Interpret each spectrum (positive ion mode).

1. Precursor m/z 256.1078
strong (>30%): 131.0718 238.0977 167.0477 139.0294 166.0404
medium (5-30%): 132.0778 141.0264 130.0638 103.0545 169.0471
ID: Likely Radafaxine, CC1NC(C)(C)COC1(O)c1cccc(Cl)c1 (C13H18ClNO2, [M+H]+). Class: Oxazinanes. (p = 0.77). Eluted at 3.0 min.
Structure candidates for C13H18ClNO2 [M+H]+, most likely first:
  0.77 Radafaxine, CC1NC(C)(C)COC1(O)c1cccc(Cl)c1
  0.12 hydroxybupropion, CC(NC(C)(C)CO)C(=O)c1cccc(Cl)c1
  0.04 2-(4-chlorophenyl)-3,5,5-trimethylmorpholin-2-ol, CC1NC(C)(C)COC1(O)c1ccc(Cl)cc1
  0.07 not listed
Assigned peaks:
  103.0545 C8H7+
  130.0638 C9H8N+
  131.0718 C9H9N+•
  139.0294 C8H8Cl+
  166.0404 C9H9ClN+ loss of C4H10O2
  238.0977 C13H17ClNO+ loss of H2O

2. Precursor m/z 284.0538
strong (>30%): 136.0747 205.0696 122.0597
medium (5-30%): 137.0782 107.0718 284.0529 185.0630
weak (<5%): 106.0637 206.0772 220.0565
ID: Tentatively Cc1c(OCC(F)(F)F)ccnc1CS(C)(=O)=O (C10H12F3NO3S, [M+H]+). (p = 0.55). Eluted at 3.1 min.
Structure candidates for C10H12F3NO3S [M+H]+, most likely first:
  0.55 Cc1c(OCC(F)(F)F)ccnc1CS(C)(=O)=O
  0.08 Cc1c(OCC(F)(F)F)ccnc1CS(=O)CO
  0.37 not listed
Assigned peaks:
  106.0637 C7H8N+
  136.0747 C8H10NO+
  185.0630 C9H13O2S+ loss of CF3NO
  205.0696 C9H10F3NO+•
  284.0529 C10H13F3NO3S+ precursor

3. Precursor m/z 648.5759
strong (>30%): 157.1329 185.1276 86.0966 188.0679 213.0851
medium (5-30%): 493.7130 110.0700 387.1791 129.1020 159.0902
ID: Low-mass fragments fit 157.1329 C8H17N2O+, 129.1020 C6H13N2O+, 86.0966 C5H12N+. Commonly read as 86.0966 (leucine or isoleucine immonium), though other structures fit. Formula: undetermined. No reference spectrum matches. Eluted at 3.3 min.

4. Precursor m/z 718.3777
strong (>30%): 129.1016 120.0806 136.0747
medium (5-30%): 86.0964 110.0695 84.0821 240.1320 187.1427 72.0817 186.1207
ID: Low-mass fragments fit 136.0747 C8H10NO+, 129.1016 C6H13N2O+, 120.0806 C8H10N+, 86.0964 C5H12N+. Commonly read as 136.0747 (tyrosine immonium), 120.0806 (phenylalanine immonium), 86.0964 (leucine or isoleucine immonium), though other structures fit. Formula: undetermined. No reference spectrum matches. Eluted at 3.9 min.

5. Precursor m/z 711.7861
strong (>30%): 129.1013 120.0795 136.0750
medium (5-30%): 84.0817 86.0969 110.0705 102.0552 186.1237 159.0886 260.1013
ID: Low-mass fragments fit 136.0750 C8H10NO+, 110.0705 C5H8N3+. Commonly read as 136.0750 (tyrosine immonium), 110.0705 (histidine immonium), though other structures fit. Formula: undetermined. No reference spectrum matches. Eluted at 3.9 min.

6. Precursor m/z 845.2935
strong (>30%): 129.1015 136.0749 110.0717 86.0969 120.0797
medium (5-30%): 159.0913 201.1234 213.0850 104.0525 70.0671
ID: Low-mass fragments fit 159.0913 C10H11N2+, 136.0749 C8H10NO+, 129.1015 C6H13N2O+, 120.0797 C8H10N+. Commonly read as 159.0913 (tryptophan immonium), 136.0749 (tyrosine immonium), 120.0797 (phenylalanine immonium), though other structures fit. Formula: undetermined. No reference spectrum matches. Eluted at 4.0 min.

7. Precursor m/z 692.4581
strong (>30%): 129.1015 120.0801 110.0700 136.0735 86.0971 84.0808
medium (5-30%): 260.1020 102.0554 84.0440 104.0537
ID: Low-mass fragments fit 129.1015 C6H13N2O+, 120.0801 C8H10N+, 84.0808 C5H10N+, 84.0440 C4H6NO+. Commonly read as 120.0801 (phenylalanine immonium), 84.0808 (lysine or pipecolate immonium), 84.0440 (glutamate or glutamine fragment), though other structures fit. Formula: undetermined. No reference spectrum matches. Eluted at 4.0 min.

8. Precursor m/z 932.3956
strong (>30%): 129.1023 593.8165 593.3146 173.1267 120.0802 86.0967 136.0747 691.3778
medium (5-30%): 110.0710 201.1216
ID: Low-mass fragments fit 120.0802 C8H10N+, 110.0710 C5H8N3+. Commonly read as 120.0802 (phenylalanine immonium), 110.0710 (histidine immonium), though other structures fit. Formula: undetermined. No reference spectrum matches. Eluted at 4.0 min.

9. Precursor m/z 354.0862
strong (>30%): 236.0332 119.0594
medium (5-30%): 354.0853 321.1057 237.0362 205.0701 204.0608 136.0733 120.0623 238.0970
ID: Likely Cc1c(OCC(F)(F)F)ccnc1CSc1nc2ccccc2[nH]1 (C16H14F3N3OS, [M+H]+). (p = 0.82). Eluted at 4.1 min.
Structure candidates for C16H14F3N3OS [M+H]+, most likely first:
  0.82 Cc1c(OCC(F)(F)F)ccnc1CSc1nc2ccccc2[nH]1
  0.18 not listed
Assigned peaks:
  119.0594 C7H7N2+
  204.0608 C12H8F2N+
  205.0701 C9H10F3NO+•
  238.0970 C14H12N3O+
  321.1057 C16H14F3N3O+•
  354.0853 C16H15F3N3OS+ precursor

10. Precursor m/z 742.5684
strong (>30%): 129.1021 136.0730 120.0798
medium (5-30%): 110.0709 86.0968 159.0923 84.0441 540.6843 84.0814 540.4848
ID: Low-mass fragments fit 129.1021 C6H13N2O+, 120.0798 C8H10N+, 110.0709 C5H8N3+, 84.0441 C4H6NO+. Commonly read as 120.0798 (phenylalanine immonium), 110.0709 (histidine immonium), 84.0441 (glutamate or glutamine fragment), though other structures fit. Formula: undetermined. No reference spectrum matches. Eluted at 4.2 min.

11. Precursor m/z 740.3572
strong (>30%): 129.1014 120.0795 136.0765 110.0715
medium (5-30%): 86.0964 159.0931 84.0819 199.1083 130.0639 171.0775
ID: Low-mass fragments fit 130.0639 C9H8N+, 129.1014 C6H13N2O+, 86.0964 C5H12N+. Commonly read as 86.0964 (leucine or isoleucine immonium), though other structures fit. Formula: undetermined. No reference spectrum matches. Eluted at 4.2 min.

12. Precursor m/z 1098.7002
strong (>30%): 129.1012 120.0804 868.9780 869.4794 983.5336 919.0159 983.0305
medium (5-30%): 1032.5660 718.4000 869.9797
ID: Low-mass fragments fit 120.0804 C8H10N+. Commonly read as 120.0804 (phenylalanine immonium), though other structures fit. Formula: undetermined. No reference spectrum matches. Eluted at 4.3 min.

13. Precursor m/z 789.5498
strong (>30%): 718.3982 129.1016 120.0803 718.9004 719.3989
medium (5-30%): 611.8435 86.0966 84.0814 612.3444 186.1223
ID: Low-mass fragments fit 129.1016 C6H13N2O+, 120.0803 C8H10N+, 86.0966 C5H12N+. Commonly read as 120.0803 (phenylalanine immonium), 86.0966 (leucine or isoleucine immonium), though other structures fit. Formula: undetermined. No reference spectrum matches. Eluted at 4.3 min.

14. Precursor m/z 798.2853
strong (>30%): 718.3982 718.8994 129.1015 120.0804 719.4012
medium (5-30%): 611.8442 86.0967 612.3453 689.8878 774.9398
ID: Low-mass fragments fit 129.1015 C6H13N2O+, 120.0804 C8H10N+, 86.0967 C5H12N+. Commonly read as 120.0804 (phenylalanine immonium), 86.0967 (leucine or isoleucine immonium), though other structures fit. Formula: undetermined. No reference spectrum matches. Eluted at 4.3 min.

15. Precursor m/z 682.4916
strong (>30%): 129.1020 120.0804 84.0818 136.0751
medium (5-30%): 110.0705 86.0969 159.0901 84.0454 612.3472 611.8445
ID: Low-mass fragments fit 136.0751 C8H10NO+, 129.1020 C6H13N2O+, 120.0804 C8H10N+, 110.0705 C5H8N3+. Commonly read as 136.0751 (tyrosine immonium), 120.0804 (phenylalanine immonium), 110.0705 (histidine immonium), though other structures fit. Formula: undetermined. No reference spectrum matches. Eluted at 4.4 min.

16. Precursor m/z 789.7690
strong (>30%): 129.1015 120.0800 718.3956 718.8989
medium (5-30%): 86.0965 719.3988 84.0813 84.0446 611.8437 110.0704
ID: Low-mass fragments fit 129.1015 C6H13N2O+, 120.0800 C8H10N+, 110.0704 C5H8N3+, 86.0965 C5H12N+, 84.0446 C4H6NO+. Commonly read as 120.0800 (phenylalanine immonium), 110.0704 (histidine immonium), 86.0965 (leucine or isoleucine immonium), though other structures fit. Formula: undetermined. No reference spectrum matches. Eluted at 4.4 min.

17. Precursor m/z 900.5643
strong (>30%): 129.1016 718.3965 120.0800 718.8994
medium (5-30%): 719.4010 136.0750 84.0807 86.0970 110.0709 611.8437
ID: Low-mass fragments fit 136.0750 C8H10NO+, 129.1016 C6H13N2O+, 120.0800 C8H10N+, 110.0709 C5H8N3+, 84.0807 C5H10N+. Commonly read as 136.0750 (tyrosine immonium), 120.0800 (phenylalanine immonium), 110.0709 (histidine immonium), though other structures fit. Formula: undetermined. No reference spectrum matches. Eluted at 4.4 min.

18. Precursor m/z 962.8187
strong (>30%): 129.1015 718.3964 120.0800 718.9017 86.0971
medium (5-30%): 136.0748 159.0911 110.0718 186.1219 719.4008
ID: Low-mass fragments fit 159.0911 C10H11N2+, 136.0748 C8H10NO+, 129.1015 C6H13N2O+, 120.0800 C8H10N+. Commonly read as 159.0911 (tryptophan immonium), 136.0748 (tyrosine immonium), 120.0800 (phenylalanine immonium), though other structures fit. Formula: undetermined. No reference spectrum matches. Eluted at 4.4 min.

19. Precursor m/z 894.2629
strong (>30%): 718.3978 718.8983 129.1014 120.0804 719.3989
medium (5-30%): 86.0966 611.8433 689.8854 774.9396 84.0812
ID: Low-mass fragments fit 129.1014 C6H13N2O+, 120.0804 C8H10N+, 86.0966 C5H12N+. Commonly read as 120.0804 (phenylalanine immonium), 86.0966 (leucine or isoleucine immonium), though other structures fit. Formula: undetermined. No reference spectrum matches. Eluted at 4.4 min.

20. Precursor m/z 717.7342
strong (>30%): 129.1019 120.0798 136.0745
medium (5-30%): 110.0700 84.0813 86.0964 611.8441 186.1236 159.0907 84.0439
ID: Low-mass fragments fit 159.0907 C10H11N2+, 129.1019 C6H13N2O+, 120.0798 C8H10N+, 86.0964 C5H12N+, 84.0439 C4H6NO+. Commonly read as 159.0907 (tryptophan immonium), 120.0798 (phenylalanine immonium), 86.0964 (leucine or isoleucine immonium), though other structures fit. Formula: undetermined. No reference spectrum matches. Eluted at 4.4 min.

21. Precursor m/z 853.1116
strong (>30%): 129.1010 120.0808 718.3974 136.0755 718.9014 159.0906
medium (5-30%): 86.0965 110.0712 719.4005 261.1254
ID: Low-mass fragments fit 159.0906 C10H11N2+, 136.0755 C8H10NO+, 120.0808 C8H10N+, 86.0965 C5H12N+. Commonly read as 159.0906 (tryptophan immonium), 136.0755 (tyrosine immonium), 120.0808 (phenylalanine immonium), though other structures fit. Formula: undetermined. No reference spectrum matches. Eluted at 4.4 min.

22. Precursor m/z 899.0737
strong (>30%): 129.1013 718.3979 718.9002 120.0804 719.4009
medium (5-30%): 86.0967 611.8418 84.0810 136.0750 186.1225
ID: Low-mass fragments fit 136.0750 C8H10NO+, 129.1013 C6H13N2O+, 120.0804 C8H10N+, 84.0810 C5H10N+. Commonly read as 136.0750 (tyrosine immonium), 120.0804 (phenylalanine immonium), 84.0810 (lysine or pipecolate immonium), though other structures fit. Formula: undetermined. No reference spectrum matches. Eluted at 4.4 min.

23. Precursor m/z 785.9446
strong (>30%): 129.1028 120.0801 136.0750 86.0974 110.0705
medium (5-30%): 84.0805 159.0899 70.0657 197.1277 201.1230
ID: Low-mass fragments fit 136.0750 C8H10NO+, 120.0801 C8H10N+, 110.0705 C5H8N3+, 84.0805 C5H10N+. Commonly read as 136.0750 (tyrosine immonium), 120.0801 (phenylalanine immonium), 110.0705 (histidine immonium), though other structures fit. Formula: undetermined. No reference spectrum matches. Eluted at 4.4 min.

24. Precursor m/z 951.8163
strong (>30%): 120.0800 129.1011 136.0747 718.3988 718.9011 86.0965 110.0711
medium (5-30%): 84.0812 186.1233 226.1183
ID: Low-mass fragments fit 120.0800 C8H10N+, 86.0965 C5H12N+. Commonly read as 120.0800 (phenylalanine immonium), 86.0965 (leucine or isoleucine immonium), though other structures fit. Formula: undetermined. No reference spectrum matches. Eluted at 4.4 min.

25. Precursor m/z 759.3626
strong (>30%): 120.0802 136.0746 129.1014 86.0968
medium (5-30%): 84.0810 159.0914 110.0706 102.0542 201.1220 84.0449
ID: Low-mass fragments fit 159.0914 C10H11N2+, 129.1014 C6H13N2O+, 120.0802 C8H10N+, 110.0706 C5H8N3+, 102.0542 C4H8NO2+, 84.0810 C5H10N+. Commonly read as 159.0914 (tryptophan immonium), 120.0802 (phenylalanine immonium), 110.0706 (histidine immonium), though other structures fit. Formula: undetermined. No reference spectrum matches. Eluted at 4.4 min.

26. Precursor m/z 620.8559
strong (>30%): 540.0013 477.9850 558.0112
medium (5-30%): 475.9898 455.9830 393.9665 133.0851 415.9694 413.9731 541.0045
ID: Low-mass fragments fit 133.0851 C6H13O3+. Commonly read as 133.0851 (polyethylene glycol unit), though other structures fit. Formula: undetermined. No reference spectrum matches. Eluted at 4.6 min.

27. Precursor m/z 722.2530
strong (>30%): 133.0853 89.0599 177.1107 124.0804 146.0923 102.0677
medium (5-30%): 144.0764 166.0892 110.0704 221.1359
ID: Low-mass fragments fit 144.0764 C5H10N3O2+, 133.0853 C6H13O3+, 110.0704 C5H8N3+, 89.0599 C4H9O2+. Commonly read as 133.0853 (polyethylene glycol unit), 89.0599 (polyethylene glycol unit), though other structures fit. Formula: undetermined. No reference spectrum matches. Eluted at 5.0 min.

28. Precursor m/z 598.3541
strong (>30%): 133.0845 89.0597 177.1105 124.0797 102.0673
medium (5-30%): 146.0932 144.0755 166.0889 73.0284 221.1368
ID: Low-mass fragments fit 144.0755 C5H10N3O2+, 89.0597 C4H9O2+, 73.0284 C3H5O2+. Commonly read as 89.0597 (polyethylene glycol unit), though other structures fit. Formula: undetermined. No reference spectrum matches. Eluted at 5.0 min.

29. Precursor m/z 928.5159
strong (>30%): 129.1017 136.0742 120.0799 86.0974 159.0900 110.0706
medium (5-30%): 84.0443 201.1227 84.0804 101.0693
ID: Low-mass fragments fit 129.1017 C6H13N2O+, 120.0799 C8H10N+, 110.0706 C5H8N3+, 84.0804 C5H10N+, 84.0443 C4H6NO+. Commonly read as 120.0799 (phenylalanine immonium), 110.0706 (histidine immonium), 84.0804 (lysine or pipecolate immonium), though other structures fit. Formula: undetermined. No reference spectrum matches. Eluted at 5.1 min.

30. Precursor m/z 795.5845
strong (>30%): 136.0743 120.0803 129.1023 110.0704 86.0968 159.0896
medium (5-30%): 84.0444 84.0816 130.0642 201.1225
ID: Low-mass fragments fit 130.0642 C9H8N+, 120.0803 C8H10N+, 110.0704 C5H8N3+, 84.0444 C4H6NO+. Commonly read as 130.0642 (indole methylene), 120.0803 (phenylalanine immonium), 110.0704 (histidine immonium), though other structures fit. Formula: undetermined. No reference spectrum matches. Eluted at 5.1 min.

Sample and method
Organism or sample type: Homo sapiens
MS platform: impact
Clinical group: inflammatory bowel disease
Material: intestinal biopsy
Repository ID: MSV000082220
